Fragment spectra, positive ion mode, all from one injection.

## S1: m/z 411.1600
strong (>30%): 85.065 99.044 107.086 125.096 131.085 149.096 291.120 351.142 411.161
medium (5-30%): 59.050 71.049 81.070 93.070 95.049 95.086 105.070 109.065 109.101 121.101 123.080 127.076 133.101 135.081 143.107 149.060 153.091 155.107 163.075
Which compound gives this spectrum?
C18H28NaO9+; most likely C18H28O9 as [M+Na]+. No structure assigned. A better scan would help confirm this. Confidence 0.81. Retention 172 s.
Peak formulas, by exact mass: m/z 411.161 C18H28NaO9+ (precursor); m/z 351.142 C16H24NaO7+ loss of C2H4O2; m/z 291.120 C14H20NaO5+; m/z 163.075 C10H11O2+; m/z 155.107 C9H15O2+; m/z 153.091 C9H13O2+; m/z 149.096 C10H13O+; m/z 149.060 C9H9O2+; m/z 143.107 C8H15O2+; m/z 135.081 C9H11O+; m/z 133.101 C10H13+; m/z 131.085 C10H11+; m/z 127.076 C7H11O2+; m/z 125.096 C8H13O+; m/z 123.080 C8H11O+; m/z 121.101 C9H13+; m/z 109.101 C8H13+; m/z 109.065 C7H9O+; m/z 107.086 C8H11+; m/z 105.070 C8H9+; m/z 99.044 C5H7O2+; m/z 95.086 C7H11+; m/z 95.049 C6H7O+; m/z 93.070 C7H9+; m/z 85.065 C5H9O+; m/z 81.070 C6H9+; m/z 71.049 C4H7O+; m/z 59.050 C3H7O+

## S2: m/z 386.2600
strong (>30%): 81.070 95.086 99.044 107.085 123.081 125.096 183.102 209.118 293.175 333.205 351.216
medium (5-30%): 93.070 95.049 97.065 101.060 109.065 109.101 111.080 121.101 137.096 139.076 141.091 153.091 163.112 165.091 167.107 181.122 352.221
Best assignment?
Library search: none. No confident formula. Fragments with one fitting formula: 121.101 C9H13+, 109.101 C8H13+, 107.085 C8H11+, 95.086 C7H11+, 93.070 C7H9+, 81.070 C6H9+. Retention 173 s.

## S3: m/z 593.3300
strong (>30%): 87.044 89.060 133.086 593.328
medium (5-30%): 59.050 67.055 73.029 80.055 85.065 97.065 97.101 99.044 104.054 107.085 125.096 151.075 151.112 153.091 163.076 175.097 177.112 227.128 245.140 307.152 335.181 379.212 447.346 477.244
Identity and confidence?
C30H50NaO10+; most likely C30H50O10 as [M+Na]+. No structure assigned. This ion alone may not settle the call. Confidence 0.72. Retention 173 s.
Peak formulas, by exact mass: m/z 593.328 C30H50NaO10+ (precursor); m/z 477.244 C24H38NaO8+; m/z 379.212 C21H31O6+; m/z 335.181 C17H28NaO5+; m/z 307.152 C15H24NaO5+; m/z 245.140 C12H21O5+; m/z 227.128 C12H19O4+; m/z 177.112 C8H17O4+; m/z 175.097 C8H15O4+; m/z 163.076 C10H11O2+; m/z 153.091 C9H13O2+; m/z 151.112 C10H15O+; m/z 151.075 C9H11O2+; m/z 133.086 C6H13O3+; m/z 125.096 C8H13O+; m/z 107.085 C8H11+; m/z 99.044 C5H7O2+; m/z 97.101 C7H13+; m/z 97.065 C6H9O+; m/z 89.060 C4H9O2+; m/z 87.044 C4H7O2+; m/z 85.065 C5H9O+; m/z 73.029 C3H5O2+; m/z 67.055 C5H7+; m/z 59.050 C3H7O+

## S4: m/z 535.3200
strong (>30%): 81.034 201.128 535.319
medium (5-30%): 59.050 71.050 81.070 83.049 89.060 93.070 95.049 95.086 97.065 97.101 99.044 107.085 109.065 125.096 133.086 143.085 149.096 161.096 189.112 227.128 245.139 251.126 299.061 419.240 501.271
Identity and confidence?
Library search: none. No confident formula. Fragments with one fitting formula: 143.085 C11H11+, 107.085 C8H11+, 99.044 C5H7O2+, 97.101 C7H13+, 95.086 C7H11+, 93.070 C7H9+, 89.060 C4H9O2+, 83.049 C5H7O+, 81.070 C6H9+, 81.034 C5H5O+, 71.050 C4H7O+, 59.050 C3H7O+. Commonly read as 89.060 (polyethylene glycol unit), though other structures fit. Retention 173 s.

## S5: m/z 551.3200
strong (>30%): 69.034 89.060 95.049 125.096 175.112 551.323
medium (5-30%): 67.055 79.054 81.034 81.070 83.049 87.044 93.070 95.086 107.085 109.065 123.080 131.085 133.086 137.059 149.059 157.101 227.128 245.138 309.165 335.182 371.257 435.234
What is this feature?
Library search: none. No confident formula. Mass differences fit C6H12O6 to 371.257. Fragments with one fitting formula: 157.101 C12H13+, 131.085 C10H11+, 125.096 C8H13O+, 107.085 C8H11+, 95.086 C7H11+, 93.070 C7H9+, 89.060 C4H9O2+, 87.044 C4H7O2+, 81.070 C6H9+, 81.034 C5H5O+, 79.054 C6H7+, 69.034 C4H5O+, 67.055 C5H7+. Commonly read as 89.060 (polyethylene glycol unit), though other structures fit. Retention 174 s.

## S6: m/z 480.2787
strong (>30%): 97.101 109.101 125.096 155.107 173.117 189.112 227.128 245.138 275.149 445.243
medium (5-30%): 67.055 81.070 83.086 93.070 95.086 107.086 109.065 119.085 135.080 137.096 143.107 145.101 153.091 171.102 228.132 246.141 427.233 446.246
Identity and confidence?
Best ion formula, uncertain: C22H42NO10+. Retention 174 s.
Peak formulas, by exact mass: m/z 445.243 C22H37O9+ loss of H2O + NH3; m/z 427.233 C22H35O8+ loss of 2 H2O + NH3; m/z 275.149 C13H23O6+; m/z 245.138 C12H21O5+; m/z 227.128 C12H19O4+; m/z 189.112 C9H17O4+; m/z 173.117 C9H17O3+; m/z 171.102 C9H15O3+; m/z 155.107 C9H15O2+; m/z 153.091 C9H13O2+; m/z 145.101 C11H13+; m/z 143.107 C8H15O2+; m/z 137.096 C9H13O+; m/z 135.080 C9H11O+; m/z 125.096 C8H13O+; m/z 119.085 C9H11+; m/z 109.101 C8H13+; m/z 109.065 C7H9O+; m/z 107.086 C8H11+; m/z 97.101 C7H13+; m/z 95.086 C7H11+; m/z 93.070 C7H9+; m/z 83.086 C6H11+; m/z 81.070 C6H9+; m/z 67.055 C5H7+

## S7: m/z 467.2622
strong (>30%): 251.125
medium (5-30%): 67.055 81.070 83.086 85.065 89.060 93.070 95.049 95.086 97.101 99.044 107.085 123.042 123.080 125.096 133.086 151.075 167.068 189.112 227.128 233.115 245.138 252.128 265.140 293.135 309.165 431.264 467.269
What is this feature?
Best ion formula, uncertain: C23H40NaO8+. This spectrum alone may not be enough to confirm it. Confidence 0.66. Retention 175 s.
Peak formulas, by exact mass: m/z 293.135 C14H22NaO5+; m/z 265.140 C13H22NaO4+; m/z 251.125 C12H20NaO4+; m/z 245.138 C12H21O5+; m/z 233.115 C12H18NaO3+; m/z 227.128 C12H19O4+; m/z 189.112 C9H17O4+; m/z 167.068 C7H12NaO3+; m/z 151.075 C9H11O2+; m/z 133.086 C6H13O3+; m/z 125.096 C8H13O+; m/z 123.080 C8H11O+; m/z 123.042 C5H8NaO2+; m/z 107.085 C8H11+; m/z 99.044 C5H7O2+; m/z 97.101 C7H13+; m/z 95.086 C7H11+; m/z 95.049 C6H7O+; m/z 93.070 C7H9+; m/z 89.060 C4H9O2+; m/z 85.065 C5H9O+; m/z 83.086 C6H11+; m/z 81.070 C6H9+; m/z 67.055 C5H7+

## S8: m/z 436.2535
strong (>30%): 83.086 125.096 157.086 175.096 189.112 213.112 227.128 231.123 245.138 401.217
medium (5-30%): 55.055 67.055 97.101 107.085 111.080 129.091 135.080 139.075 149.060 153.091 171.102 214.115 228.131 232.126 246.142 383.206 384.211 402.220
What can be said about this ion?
Best ion formula, uncertain: C20H38NO9+. Retention 175 s.
Peak formulas, by exact mass: m/z 401.217 C20H33O8+ loss of H2O + NH3; m/z 383.206 C20H31O7+ loss of 2 H2O + NH3; m/z 245.138 C12H21O5+; m/z 231.123 C11H19O5+; m/z 227.128 C12H19O4+; m/z 213.112 C11H17O4+; m/z 189.112 C9H17O4+; m/z 175.096 C8H15O4+; m/z 171.102 C9H15O3+; m/z 157.086 C8H13O3+; m/z 153.091 C9H13O2+; m/z 149.060 C9H9O2+; m/z 139.075 C8H11O2+; m/z 135.080 C9H11O+; m/z 129.091 C7H13O2+; m/z 125.096 C8H13O+; m/z 111.080 C7H11O+; m/z 107.085 C8H11+; m/z 97.101 C7H13+; m/z 83.086 C6H11+; m/z 67.055 C5H7+; m/z 55.055 C4H7+

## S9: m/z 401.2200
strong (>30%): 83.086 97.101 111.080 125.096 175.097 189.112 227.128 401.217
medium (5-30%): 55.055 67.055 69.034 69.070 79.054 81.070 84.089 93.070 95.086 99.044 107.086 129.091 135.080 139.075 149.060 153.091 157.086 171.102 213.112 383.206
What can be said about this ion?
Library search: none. No confident formula. Fragments with one fitting formula: 107.086 C8H11+, 97.101 C7H13+, 95.086 C7H11+, 93.070 C7H9+, 83.086 C6H11+, 81.070 C6H9+, 79.054 C6H7+, 69.070 C5H9+, 69.034 C4H5O+, 67.055 C5H7+, 55.055 C4H7+. Retention 175 s.

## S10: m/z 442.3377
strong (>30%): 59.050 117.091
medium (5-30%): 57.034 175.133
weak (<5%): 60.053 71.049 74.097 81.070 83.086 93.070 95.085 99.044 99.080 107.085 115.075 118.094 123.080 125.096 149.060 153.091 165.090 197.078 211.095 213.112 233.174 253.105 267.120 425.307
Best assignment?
Tentatively PPG (7), CC(O)COC(C)COC(C)COC(C)COC(C)COC(C)COC(C)CO (C21H44O8, [M+NH4]+). Class: Organooxygen compounds. Confidence 0.70. Retention 175 s.
Chance of each structure for C21H44O8 [M+NH4]+: 0.70 PPG (7), CC(O)COC(C)COC(C)COC(C)COC(C)COC(C)COC(C)CO; 0.05 CC(O)COCC(C)OCC(C)OCC(C)OCC(C)OCC(C)OCC(C)O; 0.25 none of these
Peak formulas, by exact mass: m/z 233.174 C12H25O4+; m/z 175.133 C9H19O3+; m/z 149.060 C9H9O2+; m/z 125.096 C8H13O+; m/z 117.091 C6H13O2+; m/z 59.050 C3H7O+; m/z 57.034 C3H5O+

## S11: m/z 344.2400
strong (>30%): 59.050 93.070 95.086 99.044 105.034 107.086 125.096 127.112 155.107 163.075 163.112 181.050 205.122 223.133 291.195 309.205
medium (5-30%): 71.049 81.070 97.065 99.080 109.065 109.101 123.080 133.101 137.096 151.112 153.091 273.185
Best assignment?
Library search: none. No confident formula. Fragments with one fitting formula: 133.101 C10H13+, 109.101 C8H13+, 107.086 C8H11+, 95.086 C7H11+, 93.070 C7H9+, 81.070 C6H9+, 71.049 C4H7O+, 59.050 C3H7O+. Retention 175 s.

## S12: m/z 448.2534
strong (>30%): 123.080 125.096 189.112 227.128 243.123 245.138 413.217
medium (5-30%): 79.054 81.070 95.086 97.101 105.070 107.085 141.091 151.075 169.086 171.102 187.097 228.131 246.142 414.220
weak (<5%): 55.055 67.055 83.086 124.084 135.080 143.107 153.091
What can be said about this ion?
Best ion formula, uncertain: C21H38NO9+. Retention 176 s.
Peak formulas, by exact mass: m/z 413.217 C21H33O8+ loss of H2O + NH3; m/z 245.138 C12H21O5+; m/z 243.123 C12H19O5+; m/z 227.128 C12H19O4+; m/z 189.112 C9H17O4+; m/z 187.097 C9H15O4+; m/z 171.102 C9H15O3+; m/z 169.086 C9H13O3+; m/z 153.091 C9H13O2+; m/z 151.075 C9H11O2+; m/z 143.107 C8H15O2+; m/z 141.091 C8H13O2+; m/z 135.080 C9H11O+; m/z 125.096 C8H13O+; m/z 123.080 C8H11O+; m/z 107.085 C8H11+; m/z 105.070 C8H9+; m/z 97.101 C7H13+; m/z 95.086 C7H11+; m/z 83.086 C6H11+; m/z 81.070 C6H9+; m/z 79.054 C6H7+; m/z 67.055 C5H7+; m/z 55.055 C4H7+

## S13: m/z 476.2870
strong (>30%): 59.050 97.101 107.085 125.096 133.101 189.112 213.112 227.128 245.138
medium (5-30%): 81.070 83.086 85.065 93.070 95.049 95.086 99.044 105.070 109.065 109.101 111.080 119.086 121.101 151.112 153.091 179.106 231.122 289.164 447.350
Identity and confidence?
Best ion formula, uncertain: C23H42NO9+. A better scan would help confirm this. Confidence 0.74. Retention 176 s.
Peak formulas, by exact mass: m/z 289.164 C14H25O6+; m/z 245.138 C12H21O5+; m/z 231.122 C11H19O5+; m/z 227.128 C12H19O4+; m/z 213.112 C11H17O4+; m/z 189.112 C9H17O4+; m/z 179.106 C11H15O2+; m/z 153.091 C9H13O2+; m/z 151.112 C10H15O+; m/z 133.101 C10H13+; m/z 125.096 C8H13O+; m/z 121.101 C9H13+; m/z 119.086 C9H11+; m/z 111.080 C7H11O+; m/z 109.101 C8H13+; m/z 109.065 C7H9O+; m/z 107.085 C8H11+; m/z 105.070 C8H9+; m/z 99.044 C5H7O2+; m/z 97.101 C7H13+; m/z 95.086 C7H11+; m/z 95.049 C6H7O+; m/z 93.070 C7H9+; m/z 85.065 C5H9O+; m/z 83.086 C6H11+; m/z 81.070 C6H9+; m/z 59.050 C3H7O+

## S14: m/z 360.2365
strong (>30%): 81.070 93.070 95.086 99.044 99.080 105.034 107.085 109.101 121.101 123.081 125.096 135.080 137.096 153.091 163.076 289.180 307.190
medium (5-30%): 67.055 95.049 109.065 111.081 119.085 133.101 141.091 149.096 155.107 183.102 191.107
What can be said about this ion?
Tentatively the lipid FA 18:3;O4 (C18H30O6, [M+NH4]+). Confidence 0.55. Retention 176 s.
Peak formulas, by exact mass: m/z 307.190 C18H27O4+ loss of 2 H2O + NH3; m/z 289.180 C18H25O3+ loss of H9NO3; m/z 191.107 C12H15O2+; m/z 183.102 C10H15O3+; m/z 163.076 C10H11O2+; m/z 155.107 C9H15O2+; m/z 153.091 C9H13O2+; m/z 149.096 C10H13O+; m/z 141.091 C8H13O2+; m/z 137.096 C9H13O+; m/z 135.080 C9H11O+; m/z 133.101 C10H13+; m/z 125.096 C8H13O+; m/z 123.081 C8H11O+; m/z 121.101 C9H13+; m/z 119.085 C9H11+; m/z 111.081 C7H11O+; m/z 109.101 C8H13+; m/z 109.065 C7H9O+; m/z 107.085 C8H11+; m/z 105.034 C7H5O+; m/z 99.080 C6H11O+; m/z 99.044 C5H7O2+; m/z 95.086 C7H11+; m/z 95.049 C6H7O+; m/z 93.070 C7H9+; m/z 81.070 C6H9+; m/z 67.055 C5H7+

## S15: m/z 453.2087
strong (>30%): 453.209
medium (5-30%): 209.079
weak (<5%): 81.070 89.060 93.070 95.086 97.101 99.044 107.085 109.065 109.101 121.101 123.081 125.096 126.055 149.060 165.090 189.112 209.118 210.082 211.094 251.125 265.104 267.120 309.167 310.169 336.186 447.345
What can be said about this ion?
C21H34NaO9+; most likely C21H34O9 as [M+Na]+. No structure assigned. Confidence 0.86. Retention 177 s.
Peak formulas, by exact mass: m/z 453.209 C21H34NaO9+ (precursor); m/z 309.167 C15H26NaO5+; m/z 267.120 C12H20NaO5+; m/z 265.104 C12H18NaO5+; m/z 251.125 C12H20NaO4+; m/z 211.094 C9H16NaO4+; m/z 209.118 C12H17O3+; m/z 209.079 C9H14NaO4+; m/z 189.112 C9H17O4+; m/z 149.060 C9H9O2+; m/z 125.096 C8H13O+; m/z 123.081 C8H11O+; m/z 121.101 C9H13+; m/z 109.101 C8H13+; m/z 109.065 C7H9O+; m/z 107.085 C8H11+; m/z 99.044 C5H7O2+; m/z 97.101 C7H13+; m/z 95.086 C7H11+; m/z 93.070 C7H9+; m/z 89.060 C4H9O2+; m/z 81.070 C6H9+

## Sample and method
Source: Homo sapiens
Instrument: Q Exactive
Run details: time: day 0; material: oral cavity swab; method: C18 reverse phase, positive ESI, Q Exactive; extract: ethanol-water (9:1)
MassIVE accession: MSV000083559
